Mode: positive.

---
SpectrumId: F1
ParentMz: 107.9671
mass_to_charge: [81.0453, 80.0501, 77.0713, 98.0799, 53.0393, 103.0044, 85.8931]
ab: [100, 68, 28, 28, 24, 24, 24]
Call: No formula scored well. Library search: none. Elutes at 19.7 min. Energy setting: 30.

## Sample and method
Organism or sample type: Mus musculus
Acquired on: Thermo Q Exactive HF-X Orbitrap
Material: Liver
Treatment: fed (control)
Extract: acetonitrile/methanol/water 4/4/2
Method: HILIC positive mode
Genotype: wild type
Data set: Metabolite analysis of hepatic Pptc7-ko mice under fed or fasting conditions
